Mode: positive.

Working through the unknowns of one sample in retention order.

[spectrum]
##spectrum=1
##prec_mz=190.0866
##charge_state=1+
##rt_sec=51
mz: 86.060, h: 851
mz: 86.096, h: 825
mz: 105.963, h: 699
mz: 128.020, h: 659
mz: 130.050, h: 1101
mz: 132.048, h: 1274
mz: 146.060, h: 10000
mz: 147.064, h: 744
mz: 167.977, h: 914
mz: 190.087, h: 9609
Ion formula probably C11H12NO2+.
Peak formulas, by exact mass: 86.060 = C4H8NO+; 146.060 = C9H8NO+ loss of C2H4O; 190.087 = C11H12NO2+ (precursor)

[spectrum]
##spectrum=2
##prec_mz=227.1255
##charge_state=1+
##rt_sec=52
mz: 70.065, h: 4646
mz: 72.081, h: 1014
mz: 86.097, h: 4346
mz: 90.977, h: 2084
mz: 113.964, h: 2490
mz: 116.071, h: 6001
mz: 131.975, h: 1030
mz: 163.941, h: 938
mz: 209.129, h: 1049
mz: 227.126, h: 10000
By mass alone: 86.097 C5H12N+, 72.081 C4H10N+, 70.065 C4H8N+. No formula scored well. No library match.

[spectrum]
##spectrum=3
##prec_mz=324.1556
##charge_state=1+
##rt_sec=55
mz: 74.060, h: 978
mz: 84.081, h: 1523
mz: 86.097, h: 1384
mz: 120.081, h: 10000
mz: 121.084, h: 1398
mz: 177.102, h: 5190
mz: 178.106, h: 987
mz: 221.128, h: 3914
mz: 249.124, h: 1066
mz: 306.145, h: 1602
[M+H]+ of C15H21N3O5; a weak lead is Gly-Phe-Thr, CC(O)C(NC(=O)C(Cc1ccccc1)NC(=O)CN)C(=O)O or something close to it.
Peak formulas, by exact mass: 74.060 = C3H8NO+; 84.081 = C5H10N+; 86.097 = C5H12N+; 120.081 = C8H10N+; 177.102 = C10H13N2O+; 221.128 = C12H17N2O2+; 249.124 = C13H17N2O3+ loss of C2H5NO2; 306.145 = C15H20N3O4+ loss of H2O
Chance of each structure for C15H21N3O5 [M+H]+: 0.57 Gly-Phe-Thr, CC(O)C(NC(=O)C(Cc1ccccc1)NC(=O)CN)C(=O)O; 0.05 Phe-Gly-Thr, CC(O)C(NC(=O)CNC(=O)C(N)Cc1ccccc1)C(=O)O; 0.38 other

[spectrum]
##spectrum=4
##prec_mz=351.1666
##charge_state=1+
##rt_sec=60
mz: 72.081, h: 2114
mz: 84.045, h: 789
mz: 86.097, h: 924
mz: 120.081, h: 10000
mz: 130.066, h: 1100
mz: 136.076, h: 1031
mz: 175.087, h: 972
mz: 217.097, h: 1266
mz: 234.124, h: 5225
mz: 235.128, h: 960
[M+H]+ of C16H22N4O5; a weak lead is Asn-Phe-Ala, CC(NC(=O)C(Cc1ccccc1)NC(=O)C(N)CC(N)=O)C(=O)O or something close to it.
Peak formulas, by exact mass: 72.081 = C4H10N+; 84.045 = C4H6NO+; 86.097 = C5H12N+; 120.081 = C8H10N+; 130.066 = C9H8N+; 136.076 = C8H10NO+; 175.087 = C10H11N2O+; 217.097 = C12H13N2O2+; 234.124 = C12H16N3O2+
Chance of each structure for C16H22N4O5 [M+H]+: 0.12 Asn-Phe-Ala, CC(NC(=O)C(Cc1ccccc1)NC(=O)C(N)CC(N)=O)C(=O)O; 0.88 other

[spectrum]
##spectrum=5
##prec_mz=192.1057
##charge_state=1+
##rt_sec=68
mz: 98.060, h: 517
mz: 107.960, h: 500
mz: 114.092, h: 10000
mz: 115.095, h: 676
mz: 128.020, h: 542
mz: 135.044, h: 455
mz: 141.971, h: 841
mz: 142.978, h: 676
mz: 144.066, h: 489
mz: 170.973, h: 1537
By mass alone: 114.092 C6H12NO+. Candidate ion formulas, none certain: C8H18NO2S+, score 0.13. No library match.

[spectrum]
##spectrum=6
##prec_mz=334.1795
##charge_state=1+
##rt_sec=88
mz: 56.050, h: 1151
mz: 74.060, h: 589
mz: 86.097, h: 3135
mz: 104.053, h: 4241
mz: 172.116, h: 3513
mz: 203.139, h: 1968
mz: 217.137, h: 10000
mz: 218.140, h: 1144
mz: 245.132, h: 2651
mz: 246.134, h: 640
[M+H]+ of C14H27N3O4S; a weak lead is Met-Leu-Ala, CSCCC(N)C(=O)NC(CC(C)C)C(=O)NC(C)C(=O)O or something close to it.
Peak formulas, by exact mass: 56.050 = C3H6N+; 74.060 = C3H8NO+; 86.097 = C5H12N+; 104.053 = C4H10NS+; 172.116 = C9H18NS+; 203.139 = C9H19N2O3+; 217.137 = C10H21N2OS+; 245.132 = C11H21N2O2S+ loss of C3H7NO2
Chance of each structure for C14H27N3O4S [M+H]+: 0.13 Met-Leu-Ala, CSCCC(N)C(=O)NC(CC(C)C)C(=O)NC(C)C(=O)O; 0.09 Met-Ile-Ala, CCC(C)C(NC(=O)C(N)CCSC)C(=O)NC(C)C(=O)O; 0.78 other

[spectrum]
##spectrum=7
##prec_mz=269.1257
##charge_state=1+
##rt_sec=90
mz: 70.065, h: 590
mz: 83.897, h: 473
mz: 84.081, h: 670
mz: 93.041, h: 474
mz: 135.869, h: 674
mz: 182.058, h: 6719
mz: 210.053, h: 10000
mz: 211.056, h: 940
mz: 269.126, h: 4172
Likely Hypaphorine, C[N+](C)(C)C(Cc1c[nH]c2ccccc12)C(=O)O (C14H18N2O2, [M+Na]+).
Peak formulas, by exact mass: 70.065 = C4H8N+; 84.081 = C5H10N+; 182.058 = C10H9NNaO+ loss of C4H9NO; 210.053 = C11H9NNaO2+ loss of C3H9N; 269.126 = C14H18N2NaO2+ (precursor)
Chance of each structure: 0.80 Hypaphorine, C[N+](C)(C)C(Cc1c[nH]c2ccccc12)C(=O)O as [M+Na]+; 0.07 3-(1H-indol-3-yl)-2-(propylamino)propanoic acid, CCCNC(Cc1c[nH]c2ccccc12)C(=O)O as [M+Na]+; 0.13 other

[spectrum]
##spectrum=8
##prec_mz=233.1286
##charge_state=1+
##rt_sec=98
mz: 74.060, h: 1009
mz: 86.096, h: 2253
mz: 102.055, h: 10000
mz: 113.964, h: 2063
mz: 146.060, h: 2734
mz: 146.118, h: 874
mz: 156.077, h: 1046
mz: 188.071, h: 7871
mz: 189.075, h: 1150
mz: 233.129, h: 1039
[M+H]+ of C13H16N2O2; best candidate, uncertain: 2-(dimethylamino)-3-(1H-indol-3-yl)propanoic acid, CN(C)C(Cc1c[nH]c2ccccc12)C(=O)O.
Peak formulas, by exact mass: 74.060 = C3H8NO+; 86.096 = C5H12N+; 102.055 = C4H8NO2+; 146.060 = C9H8NO+ loss of C4H9NO; 188.071 = C11H10NO2+ loss of C2H7N; 233.129 = C13H17N2O2+ (precursor)
Chance of each structure for C13H16N2O2 [M+H]+: 0.69 2-(dimethylamino)-3-(1H-indol-3-yl)propanoic acid, CN(C)C(Cc1c[nH]c2ccccc12)C(=O)O; 0.31 other

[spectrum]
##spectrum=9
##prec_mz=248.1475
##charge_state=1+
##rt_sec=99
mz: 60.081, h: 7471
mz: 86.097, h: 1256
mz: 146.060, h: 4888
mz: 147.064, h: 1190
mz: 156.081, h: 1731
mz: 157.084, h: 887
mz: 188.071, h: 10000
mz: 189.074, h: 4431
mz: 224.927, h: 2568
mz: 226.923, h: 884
Likely Hypaphorine, C[N+](C)(C)C(Cc1c[nH]c2ccccc12)C(=O)O (C14H19N2O2, [M]+). The selected precursor is its M+1 isotope peak.

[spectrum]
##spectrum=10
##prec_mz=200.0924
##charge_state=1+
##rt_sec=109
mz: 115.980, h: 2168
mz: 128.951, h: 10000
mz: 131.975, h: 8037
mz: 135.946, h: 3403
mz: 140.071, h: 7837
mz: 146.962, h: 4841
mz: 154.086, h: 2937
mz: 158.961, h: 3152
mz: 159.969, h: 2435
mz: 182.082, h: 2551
The ion is C9H14NO4+. This scan alone may not settle the call. Much of the strong signal is not assigned to this ion.

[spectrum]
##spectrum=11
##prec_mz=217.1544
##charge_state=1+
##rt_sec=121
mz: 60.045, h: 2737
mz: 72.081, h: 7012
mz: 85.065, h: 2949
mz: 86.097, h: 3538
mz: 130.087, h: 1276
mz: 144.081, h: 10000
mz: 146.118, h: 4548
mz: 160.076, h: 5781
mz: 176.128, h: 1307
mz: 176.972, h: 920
Ion C10H21N2O3+, likely [M+H]+ of C10H20N2O3; structure open. This scan alone may not settle the call.
Peak formulas, by exact mass: 60.045 = C2H6NO+; 72.081 = C4H10N+; 85.065 = C5H9O+; 86.097 = C5H12N+; 130.087 = C6H12NO2+ loss of C4H9NO; 146.118 = C7H16NO2+ loss of C3H5NO; 176.128 = C8H18NO3+ loss of C2H3N

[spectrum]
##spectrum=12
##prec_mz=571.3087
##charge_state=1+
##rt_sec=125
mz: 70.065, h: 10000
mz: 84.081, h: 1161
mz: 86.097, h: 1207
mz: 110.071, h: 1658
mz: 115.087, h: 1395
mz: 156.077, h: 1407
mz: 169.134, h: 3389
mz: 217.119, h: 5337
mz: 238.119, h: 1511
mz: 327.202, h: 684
Candidate ion formulas, none certain: C25H43N6O9+, score 0.55. Top candidate: [M+H]+ of C25H42N6O9. Assuming C25H43N6O9+: peaks explained: 327.202 C14H31O8+, 238.119 C11H16N3O3+, 217.119 C9H17N2O4+, 169.134 C9H17N2O+, 156.077 C6H10N3O2+, 115.087 C5H11N2O+, 110.071 C5H8N3+, 86.097 C5H12N+, 84.081 C5H10N+, 70.065 C4H8N+. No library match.

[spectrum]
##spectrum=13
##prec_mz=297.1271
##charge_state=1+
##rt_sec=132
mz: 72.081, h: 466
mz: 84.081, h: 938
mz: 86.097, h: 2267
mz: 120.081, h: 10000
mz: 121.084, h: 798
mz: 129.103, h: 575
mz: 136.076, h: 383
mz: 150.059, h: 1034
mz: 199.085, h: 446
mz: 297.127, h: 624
[M+H]+ of C14H20N2O3S; probably H-Phe-Met-OH, CSCCC(NC(=O)C(N)Cc1ccccc1)C(=O)O or a near isomer.
Peak formulas, by exact mass: 72.081 = C4H10N+; 84.081 = C5H10N+; 86.097 = C5H12N+; 120.081 = C8H10N+; 129.103 = C6H13N2O+; 150.059 = C5H12NO2S+; 297.127 = C14H21N2O3S+ (precursor)
Chance of each structure for C14H20N2O3S [M+H]+: 0.79 H-Phe-Met-OH, CSCCC(NC(=O)C(N)Cc1ccccc1)C(=O)O; 0.21 other

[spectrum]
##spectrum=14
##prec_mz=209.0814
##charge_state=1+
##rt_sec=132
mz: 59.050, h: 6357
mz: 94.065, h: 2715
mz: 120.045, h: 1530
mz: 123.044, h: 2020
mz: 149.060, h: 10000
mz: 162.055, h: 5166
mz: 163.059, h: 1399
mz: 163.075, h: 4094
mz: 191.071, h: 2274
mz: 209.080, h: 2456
Precursor loses H2O to 191.071, CH2O2 to 163.075, C2H4O2 to 149.060. By mass alone: 123.044 C7H7O2+, 59.050 C3H7O+. No formula scored well. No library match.

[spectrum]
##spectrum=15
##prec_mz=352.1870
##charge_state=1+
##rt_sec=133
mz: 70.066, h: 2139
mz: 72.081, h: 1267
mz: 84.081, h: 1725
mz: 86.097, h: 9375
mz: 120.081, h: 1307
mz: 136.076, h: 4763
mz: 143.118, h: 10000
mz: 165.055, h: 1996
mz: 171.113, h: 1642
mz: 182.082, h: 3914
[M+H]+ of C17H25N3O5; a weak lead is Gly-Ile-Tyr, CCC(C)C(NC(=O)CN)C(=O)NC(Cc1ccc(O)cc1)C(=O)O or something close to it.
Peak formulas, by exact mass: 70.066 = C4H8N+; 72.081 = C4H10N+; 84.081 = C5H10N+; 86.097 = C5H12N+; 120.081 = C8H10N+; 136.076 = C8H10NO+; 143.118 = C7H15N2O+; 165.055 = C9H9O3+; 171.113 = C8H15N2O2+; 182.082 = C9H12NO3+
Chance of each structure for C17H25N3O5 [M+H]+: 0.20 Gly-Leu-Tyr, CC(C)CC(NC(=O)CN)C(=O)NC(Cc1ccc(O)cc1)C(=O)O; 0.12 Gly-Ile-Tyr, CCC(C)C(NC(=O)CN)C(=O)NC(Cc1ccc(O)cc1)C(=O)O; 0.68 other

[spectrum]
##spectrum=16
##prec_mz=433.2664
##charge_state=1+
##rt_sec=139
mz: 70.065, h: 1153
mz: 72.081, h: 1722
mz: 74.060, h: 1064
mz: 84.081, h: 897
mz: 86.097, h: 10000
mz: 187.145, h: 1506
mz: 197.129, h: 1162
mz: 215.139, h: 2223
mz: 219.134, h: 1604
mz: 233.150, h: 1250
Ion C19H37N4O7+, likely [M+H]+ of C19H36N4O7; structure open.
Peak formulas, by exact mass: 70.065 = C4H8N+; 72.081 = C4H10N+; 74.060 = C3H8NO+; 84.081 = C5H10N+; 86.097 = C5H12N+; 187.145 = C9H19N2O2+; 197.129 = C10H17N2O2+; 215.139 = C10H19N2O3+; 219.134 = C9H19N2O4+; 233.150 = C10H21N2O4+

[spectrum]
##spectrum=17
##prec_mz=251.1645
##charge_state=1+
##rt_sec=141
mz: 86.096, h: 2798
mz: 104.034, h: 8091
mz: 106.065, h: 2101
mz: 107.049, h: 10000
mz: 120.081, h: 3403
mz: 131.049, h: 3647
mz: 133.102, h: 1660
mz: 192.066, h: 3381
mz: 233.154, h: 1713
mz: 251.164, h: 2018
Precursor loses H2O to 233.154. By mass alone: 133.102 C10H13+, 107.049 C7H7O+, 86.096 C5H12N+. No formula scored well. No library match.

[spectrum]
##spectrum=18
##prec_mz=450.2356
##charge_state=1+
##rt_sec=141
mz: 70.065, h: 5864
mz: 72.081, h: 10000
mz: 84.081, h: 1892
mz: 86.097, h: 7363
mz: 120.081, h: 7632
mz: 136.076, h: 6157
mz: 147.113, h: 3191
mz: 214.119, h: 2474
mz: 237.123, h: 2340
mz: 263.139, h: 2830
Ion formula probably C21H32N5O6+. This ion alone may not settle the call.
Peak formulas, by exact mass: 70.065 = C4H8N+; 72.081 = C4H10N+; 84.081 = C5H10N+; 86.097 = C5H12N+; 120.081 = C8H10N+; 136.076 = C8H10NO+; 147.113 = C6H15N2O2+; 214.119 = C9H16N3O3+; 237.123 = C12H17N2O3+; 263.139 = C14H19N2O3+

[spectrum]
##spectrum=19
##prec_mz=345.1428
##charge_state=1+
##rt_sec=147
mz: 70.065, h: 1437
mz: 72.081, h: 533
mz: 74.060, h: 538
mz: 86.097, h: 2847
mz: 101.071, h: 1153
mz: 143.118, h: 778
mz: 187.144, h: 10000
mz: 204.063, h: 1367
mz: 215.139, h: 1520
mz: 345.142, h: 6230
Ion formula probably C16H22N2NaO5+. This ion alone may not settle the call.
Peak formulas, by exact mass: 70.065 = C4H8N+; 72.081 = C4H10N+; 74.060 = C3H8NO+; 86.097 = C5H12N+; 101.071 = C4H9N2O+; 143.118 = C7H15N2O+; 187.144 = C9H19N2O2+; 204.063 = C9H11NNaO3+; 215.139 = C10H19N2O3+; 345.142 = C16H22N2NaO5+ (precursor)

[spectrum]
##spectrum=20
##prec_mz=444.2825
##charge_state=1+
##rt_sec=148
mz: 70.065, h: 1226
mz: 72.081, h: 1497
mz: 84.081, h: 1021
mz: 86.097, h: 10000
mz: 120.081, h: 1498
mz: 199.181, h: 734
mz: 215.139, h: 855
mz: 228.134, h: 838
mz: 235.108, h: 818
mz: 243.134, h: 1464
Ion C20H38N5O6+, likely [M+H]+ of C20H37N5O6; structure open.
Peak formulas, by exact mass: 70.065 = C4H8N+; 72.081 = C4H10N+; 84.081 = C5H10N+; 86.097 = C5H12N+; 120.081 = C8H10N+; 199.181 = C11H23N2O+; 215.139 = C10H19N2O3+; 228.134 = C10H18N3O3+; 235.108 = C12H15N2O3+; 243.134 = C11H19N2O4+

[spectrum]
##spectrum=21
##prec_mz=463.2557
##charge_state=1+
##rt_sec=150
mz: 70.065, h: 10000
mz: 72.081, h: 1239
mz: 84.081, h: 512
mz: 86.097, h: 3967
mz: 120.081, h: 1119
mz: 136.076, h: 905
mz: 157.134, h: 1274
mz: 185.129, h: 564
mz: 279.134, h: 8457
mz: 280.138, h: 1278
By mass alone: 157.134 C8H17N2O+, 136.076 C8H10NO+, 120.081 C8H10N+, 86.097 C5H12N+, 84.081 C5H10N+, 72.081 C4H10N+, 70.065 C4H8N+. Candidate ion formulas, none certain: C23H35N4O6+, score 0.24. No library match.

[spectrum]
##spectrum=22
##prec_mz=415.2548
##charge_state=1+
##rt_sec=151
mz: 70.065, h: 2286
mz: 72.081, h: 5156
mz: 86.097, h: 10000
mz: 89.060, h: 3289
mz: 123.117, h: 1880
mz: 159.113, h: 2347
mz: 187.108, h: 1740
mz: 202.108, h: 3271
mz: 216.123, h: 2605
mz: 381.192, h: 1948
Ion C19H35N4O6+, likely [M+H]+ of C19H34N4O6; structure open. This scan alone may not settle the call.
Peak formulas, by exact mass: 70.065 = C4H8N+; 72.081 = C4H10N+; 86.097 = C5H12N+; 89.060 = C4H9O2+; 123.117 = C9H15+; 159.113 = C7H15N2O2+; 187.108 = C8H15N2O3+; 202.108 = C9H16NO4+; 216.123 = C10H18NO4+

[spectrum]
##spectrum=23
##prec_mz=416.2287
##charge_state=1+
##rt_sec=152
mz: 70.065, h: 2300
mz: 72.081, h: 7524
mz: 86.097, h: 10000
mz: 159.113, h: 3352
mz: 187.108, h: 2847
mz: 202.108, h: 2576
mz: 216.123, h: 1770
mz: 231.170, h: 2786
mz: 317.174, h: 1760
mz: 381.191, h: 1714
Ion formula probably C20H34NO8+. This scan alone may not settle the call.
Peak formulas, by exact mass: 202.108 = C9H16NO4+; 216.123 = C10H18NO4+; 317.174 = C19H25O4+ loss of CH9NO4; 381.191 = C20H29O7+ loss of H2O + NH3

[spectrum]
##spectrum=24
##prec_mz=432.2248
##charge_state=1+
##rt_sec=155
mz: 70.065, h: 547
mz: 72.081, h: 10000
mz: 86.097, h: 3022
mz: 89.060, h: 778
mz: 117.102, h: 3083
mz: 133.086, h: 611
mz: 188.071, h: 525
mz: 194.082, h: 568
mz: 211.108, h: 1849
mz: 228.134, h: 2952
[M+H]+ of C21H29N5O5; probably CC(C)C(N)C(=O)NC(CCC(N)=O)C(=O)NC(Cc1c[nH]c2ccccc12)C(=O)O or a near isomer.
Peak formulas, by exact mass: 70.065 = C4H8N+; 72.081 = C4H10N+; 86.097 = C5H12N+; 117.102 = C5H13N2O+; 188.071 = C11H10NO2+; 194.082 = C10H12NO3+; 211.108 = C10H15N2O3+; 228.134 = C10H18N3O3+
Chance of each structure for C21H29N5O5 [M+H]+: 0.73 CC(C)C(N)C(=O)NC(CCC(N)=O)C(=O)NC(Cc1c[nH]c2ccccc12)C(=O)O; 0.27 other

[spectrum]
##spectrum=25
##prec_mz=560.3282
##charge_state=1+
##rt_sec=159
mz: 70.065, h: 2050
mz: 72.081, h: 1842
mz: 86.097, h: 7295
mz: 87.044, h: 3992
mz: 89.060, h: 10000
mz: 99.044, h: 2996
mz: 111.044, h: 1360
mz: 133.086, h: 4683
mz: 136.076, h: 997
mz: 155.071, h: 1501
The ion is C24H50NO13+. This scan alone may not settle the call.
Peak formulas, by exact mass: 87.044 = C4H7O2+; 89.060 = C4H9O2+; 99.044 = C5H7O2+; 111.044 = C6H7O2+; 133.086 = C6H13O3+; 155.071 = C8H11O3+

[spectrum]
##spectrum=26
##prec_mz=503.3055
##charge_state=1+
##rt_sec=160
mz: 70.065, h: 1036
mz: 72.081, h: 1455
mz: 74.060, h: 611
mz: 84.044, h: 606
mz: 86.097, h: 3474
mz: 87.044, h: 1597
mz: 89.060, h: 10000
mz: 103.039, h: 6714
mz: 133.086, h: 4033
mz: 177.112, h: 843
By mass alone: 133.086 C6H13O3+, 103.039 C4H7O3+, 89.060 C4H9O2+, 87.044 C4H7O2+, 86.097 C5H12N+, 84.044 C4H6NO+, 74.060 C3H8NO+, 72.081 C4H10N+, 70.065 C4H8N+. No formula scored well. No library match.

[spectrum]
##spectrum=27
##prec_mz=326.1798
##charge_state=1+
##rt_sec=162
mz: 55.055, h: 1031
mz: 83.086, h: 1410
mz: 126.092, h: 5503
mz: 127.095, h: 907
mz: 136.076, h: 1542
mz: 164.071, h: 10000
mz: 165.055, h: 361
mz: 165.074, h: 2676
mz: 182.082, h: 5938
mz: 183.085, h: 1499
By mass alone: 136.076 C8H10NO+, 126.092 C7H12NO+, 83.086 C6H11+, 55.055 C4H7+. No formula scored well. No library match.

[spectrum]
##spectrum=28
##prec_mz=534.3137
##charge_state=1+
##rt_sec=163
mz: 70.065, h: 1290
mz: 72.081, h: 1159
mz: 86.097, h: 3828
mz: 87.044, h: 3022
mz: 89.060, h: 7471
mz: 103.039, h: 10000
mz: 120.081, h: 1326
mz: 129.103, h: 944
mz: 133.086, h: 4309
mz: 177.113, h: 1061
Ion formula probably C22H48NO13+.
Peak formulas, by exact mass: 87.044 = C4H7O2+; 89.060 = C4H9O2+; 103.039 = C4H7O3+; 133.086 = C6H13O3+; 177.113 = C8H17O4+

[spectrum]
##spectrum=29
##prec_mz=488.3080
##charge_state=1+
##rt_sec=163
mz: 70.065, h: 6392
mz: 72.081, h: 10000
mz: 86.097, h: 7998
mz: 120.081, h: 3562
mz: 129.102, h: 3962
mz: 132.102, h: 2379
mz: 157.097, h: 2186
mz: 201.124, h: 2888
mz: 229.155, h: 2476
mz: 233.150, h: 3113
Ion formula probably C22H42N5O7+.
Peak formulas, by exact mass: 70.065 = C4H8N+; 72.081 = C4H10N+; 86.097 = C5H12N+; 120.081 = C8H10N+; 129.102 = C6H13N2O+; 132.102 = C6H14NO2+; 157.097 = C7H13N2O2+; 201.124 = C9H17N2O3+; 229.155 = C11H21N2O3+; 233.150 = C10H21N2O4+
Chance of each structure for C22H41N5O7 [M+H]+: 0.11 CC(C)CC(NC(=O)C(NC(=O)C(NC(=O)C(NC(=O)CN)C(C)C)C(C)C)C(C)O)C(=O)O (in silico); 0.89 other

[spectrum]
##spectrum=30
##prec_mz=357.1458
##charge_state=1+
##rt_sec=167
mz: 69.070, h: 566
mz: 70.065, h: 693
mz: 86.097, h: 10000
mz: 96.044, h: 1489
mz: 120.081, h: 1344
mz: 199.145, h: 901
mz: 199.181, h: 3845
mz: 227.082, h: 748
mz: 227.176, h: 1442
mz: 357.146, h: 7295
By mass alone: 120.081 C8H10N+, 96.044 C5H6NO+, 86.097 C5H12N+, 70.065 C4H8N+, 69.070 C5H9+. Candidate ion formulas, none certain: C14H26N2NaO5S+, score 0.43. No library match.
